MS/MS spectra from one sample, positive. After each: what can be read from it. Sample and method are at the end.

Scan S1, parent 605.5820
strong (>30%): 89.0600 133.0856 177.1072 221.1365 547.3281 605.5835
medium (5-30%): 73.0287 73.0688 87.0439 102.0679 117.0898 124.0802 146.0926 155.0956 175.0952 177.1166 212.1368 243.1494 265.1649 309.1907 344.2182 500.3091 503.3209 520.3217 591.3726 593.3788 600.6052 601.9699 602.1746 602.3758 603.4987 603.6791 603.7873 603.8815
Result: Low-mass fragments fit 89.0600 C4H9O2+, 87.0439 C4H7O2+, 73.0287 C3H5O2+. Often a marker: 89.0600 (polyethylene glycol unit); isomers are possible. Retention 0.3 min.

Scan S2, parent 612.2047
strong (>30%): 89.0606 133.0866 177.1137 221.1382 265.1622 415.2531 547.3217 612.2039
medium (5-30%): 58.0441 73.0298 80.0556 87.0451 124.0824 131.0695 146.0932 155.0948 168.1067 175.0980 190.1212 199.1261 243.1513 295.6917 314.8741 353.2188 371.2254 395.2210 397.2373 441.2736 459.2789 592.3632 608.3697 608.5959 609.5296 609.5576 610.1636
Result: Low-mass fragments fit 133.0866 C6H13O3+, 89.0606 C4H9O2+. Often a marker: 133.0866 (polyethylene glycol unit), 89.0606 (polyethylene glycol unit); isomers are possible. Retention 0.3 min.

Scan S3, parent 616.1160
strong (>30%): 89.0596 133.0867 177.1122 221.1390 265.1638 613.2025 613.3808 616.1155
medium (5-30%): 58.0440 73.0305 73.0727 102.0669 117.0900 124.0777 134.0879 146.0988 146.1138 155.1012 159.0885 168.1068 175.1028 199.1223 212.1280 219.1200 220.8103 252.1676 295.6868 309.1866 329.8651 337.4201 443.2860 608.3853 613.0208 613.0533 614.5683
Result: Low-mass fragments fit 133.0867 C6H13O3+, 89.0596 C4H9O2+. Often a marker: 133.0867 (polyethylene glycol unit), 89.0596 (polyethylene glycol unit); isomers are possible. Retention 0.3 min.

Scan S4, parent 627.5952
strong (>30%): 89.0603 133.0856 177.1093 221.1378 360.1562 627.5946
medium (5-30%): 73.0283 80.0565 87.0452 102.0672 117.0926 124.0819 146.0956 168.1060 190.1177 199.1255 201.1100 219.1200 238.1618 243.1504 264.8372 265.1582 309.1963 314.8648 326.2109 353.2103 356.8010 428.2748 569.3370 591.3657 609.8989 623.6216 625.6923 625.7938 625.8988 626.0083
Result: Low-mass fragments fit 89.0603 C4H9O2+, 73.0283 C3H5O2+. Often a marker: 89.0603 (polyethylene glycol unit); isomers are possible. Retention 0.3 min.

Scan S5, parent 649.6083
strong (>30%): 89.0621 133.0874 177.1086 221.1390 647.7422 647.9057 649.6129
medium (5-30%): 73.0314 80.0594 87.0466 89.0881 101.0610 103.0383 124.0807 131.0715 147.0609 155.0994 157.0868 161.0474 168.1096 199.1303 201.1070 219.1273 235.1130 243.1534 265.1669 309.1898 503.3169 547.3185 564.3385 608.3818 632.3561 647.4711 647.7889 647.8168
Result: Low-mass fragments fit 157.0868 C8H13O3+, 103.0383 C4H7O3+. Retention 0.3 min.

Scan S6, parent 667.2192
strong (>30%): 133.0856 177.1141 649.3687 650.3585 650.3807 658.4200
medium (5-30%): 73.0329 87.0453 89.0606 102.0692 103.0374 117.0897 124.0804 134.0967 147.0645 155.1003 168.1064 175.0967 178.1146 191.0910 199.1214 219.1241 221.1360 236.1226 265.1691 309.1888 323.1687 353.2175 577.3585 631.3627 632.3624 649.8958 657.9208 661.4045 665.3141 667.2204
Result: Low-mass fragments fit 134.0967 C9H12N+, 89.0606 C4H9O2+. Often a marker: 89.0606 (polyethylene glycol unit); isomers are possible. Retention 0.3 min.

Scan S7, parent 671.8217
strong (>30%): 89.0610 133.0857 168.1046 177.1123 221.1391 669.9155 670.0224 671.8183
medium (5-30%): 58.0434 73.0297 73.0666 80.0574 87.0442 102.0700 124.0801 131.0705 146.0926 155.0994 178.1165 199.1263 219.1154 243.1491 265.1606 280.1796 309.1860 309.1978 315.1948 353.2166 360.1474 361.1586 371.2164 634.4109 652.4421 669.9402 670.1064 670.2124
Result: Low-mass fragments fit 131.0705 C6H11O3+, 87.0442 C4H7O2+. Retention 0.3 min.

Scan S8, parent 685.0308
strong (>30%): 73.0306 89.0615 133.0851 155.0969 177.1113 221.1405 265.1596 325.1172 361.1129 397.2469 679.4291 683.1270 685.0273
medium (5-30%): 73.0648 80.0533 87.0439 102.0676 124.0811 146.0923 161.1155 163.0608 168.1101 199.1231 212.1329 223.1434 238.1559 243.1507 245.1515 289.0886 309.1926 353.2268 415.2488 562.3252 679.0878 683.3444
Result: Low-mass fragments fit 146.0923 C5H12N3O2+, 87.0439 C4H7O2+. Retention 0.3 min.

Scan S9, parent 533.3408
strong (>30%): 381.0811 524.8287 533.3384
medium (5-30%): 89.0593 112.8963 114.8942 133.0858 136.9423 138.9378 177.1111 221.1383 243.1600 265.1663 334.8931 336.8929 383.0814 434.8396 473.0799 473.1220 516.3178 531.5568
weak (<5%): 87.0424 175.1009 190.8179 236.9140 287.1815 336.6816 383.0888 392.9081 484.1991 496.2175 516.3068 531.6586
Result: Neutral losses: NH3 to 516.3178. Low-mass fragments fit 89.0593 C4H9O2+. Often a marker: 89.0593 (polyethylene glycol unit); isomers are possible. Retention 0.4 min.

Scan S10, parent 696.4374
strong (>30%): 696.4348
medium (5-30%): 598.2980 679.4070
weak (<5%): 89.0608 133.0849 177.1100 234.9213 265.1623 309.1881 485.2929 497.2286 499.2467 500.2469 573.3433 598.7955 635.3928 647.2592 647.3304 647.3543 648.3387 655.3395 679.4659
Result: Tentative composition C30H66NO16+. This spectrum alone may not be enough to confirm it. Retention 0.4 min.

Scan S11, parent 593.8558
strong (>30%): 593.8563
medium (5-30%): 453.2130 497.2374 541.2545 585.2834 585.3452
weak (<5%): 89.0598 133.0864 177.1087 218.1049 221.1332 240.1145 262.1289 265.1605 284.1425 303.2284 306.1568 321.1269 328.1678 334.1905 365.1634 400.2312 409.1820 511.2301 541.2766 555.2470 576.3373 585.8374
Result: Low-mass fragments fit 133.0864 C6H13O3+, 89.0598 C4H9O2+. Often a marker: 133.0864 (polyethylene glycol unit); isomers are possible. Retention 0.5 min.

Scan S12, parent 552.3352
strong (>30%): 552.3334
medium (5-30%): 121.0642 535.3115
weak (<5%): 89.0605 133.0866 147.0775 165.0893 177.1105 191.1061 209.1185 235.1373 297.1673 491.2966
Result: Neutral losses: NH3 to 535.3115. Low-mass fragments fit 133.0866 C6H13O3+, 89.0605 C4H9O2+. Retention 0.5 min.

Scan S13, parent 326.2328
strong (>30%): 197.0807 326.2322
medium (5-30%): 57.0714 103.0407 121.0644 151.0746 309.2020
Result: Formula candidates: C18H32NO4+ (score 0.49, explains 39%). Retention 0.5 min.

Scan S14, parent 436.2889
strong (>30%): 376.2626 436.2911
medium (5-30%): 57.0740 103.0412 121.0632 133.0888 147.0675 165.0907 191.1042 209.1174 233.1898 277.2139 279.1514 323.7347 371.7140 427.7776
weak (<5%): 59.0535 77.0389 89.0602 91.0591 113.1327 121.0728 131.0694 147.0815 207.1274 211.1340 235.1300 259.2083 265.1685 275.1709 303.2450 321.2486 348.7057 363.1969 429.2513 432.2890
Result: Low-mass fragments fit 113.1327 C8H17+, 89.0602 C4H9O2+. Retention 0.6 min.

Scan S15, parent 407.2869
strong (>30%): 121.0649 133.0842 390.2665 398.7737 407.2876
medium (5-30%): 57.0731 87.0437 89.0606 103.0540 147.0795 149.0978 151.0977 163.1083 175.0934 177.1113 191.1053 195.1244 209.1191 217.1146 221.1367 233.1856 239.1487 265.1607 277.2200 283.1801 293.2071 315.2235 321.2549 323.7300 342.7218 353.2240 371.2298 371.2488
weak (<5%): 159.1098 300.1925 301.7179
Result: Low-mass fragments fit 121.0649 C8H9O+, 103.0540 C8H7+, 89.0606 C4H9O2+, 87.0437 C4H7O2+. Often a marker: 89.0606 (polyethylene glycol unit); isomers are possible. Retention 0.7 min.

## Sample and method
Run type: pooled QC
Method: positive mode
Title: Metabolomics Workbench ST000671 - GNPS - LCR/HCR rat mitochondrial study
MassIVE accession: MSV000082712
